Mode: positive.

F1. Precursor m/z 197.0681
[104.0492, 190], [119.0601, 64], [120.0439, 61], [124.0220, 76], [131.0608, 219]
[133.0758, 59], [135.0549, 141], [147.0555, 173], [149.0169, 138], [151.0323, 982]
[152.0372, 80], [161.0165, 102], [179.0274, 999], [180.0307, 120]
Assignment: Best ion formula, uncertain: C10H10N2NaO+. Another ion of the same compound would help confirm this. Some main peaks are unassigned, so the spectrum may be mixed. Elutes at 2.7 min.

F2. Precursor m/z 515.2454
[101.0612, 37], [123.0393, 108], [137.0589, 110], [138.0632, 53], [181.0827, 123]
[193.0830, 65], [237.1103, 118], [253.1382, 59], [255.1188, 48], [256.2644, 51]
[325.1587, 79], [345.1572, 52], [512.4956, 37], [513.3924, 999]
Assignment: Best ion formula, uncertain: C21H35N6O9+. The call may need more than this one scan. Elutes at 8.8 min.

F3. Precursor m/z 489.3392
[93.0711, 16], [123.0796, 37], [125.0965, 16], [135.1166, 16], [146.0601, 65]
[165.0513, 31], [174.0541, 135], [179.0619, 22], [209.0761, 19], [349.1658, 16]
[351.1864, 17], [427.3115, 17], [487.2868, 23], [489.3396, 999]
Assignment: Small ions: 135.1166 C10H15+, 125.0965 C8H13O+. Elutes at 6.3 min.

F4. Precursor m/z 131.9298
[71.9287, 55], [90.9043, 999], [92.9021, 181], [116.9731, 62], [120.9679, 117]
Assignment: Reads as inorganic or metal-containing ion. Elutes at 12.2 min.

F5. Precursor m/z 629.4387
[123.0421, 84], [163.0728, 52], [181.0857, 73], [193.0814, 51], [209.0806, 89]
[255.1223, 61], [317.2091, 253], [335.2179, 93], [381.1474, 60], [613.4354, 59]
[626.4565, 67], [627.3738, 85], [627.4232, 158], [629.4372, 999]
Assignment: Best ion formula, uncertain: C36H62NaO7+. Elutes at 8.1 min.

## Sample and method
Sample origin: Ceratotherium simum simum
Instrument: maXis
Study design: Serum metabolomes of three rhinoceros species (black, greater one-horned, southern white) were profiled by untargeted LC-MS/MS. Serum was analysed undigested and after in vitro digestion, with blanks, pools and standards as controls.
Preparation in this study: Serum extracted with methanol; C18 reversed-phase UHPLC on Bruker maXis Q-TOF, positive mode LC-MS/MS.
Treatment: digested
Material: serum
Extract: methanol
Dataset: SD Zoo - Rhino serum - 2020
Tags: Rhino, serum metabolome
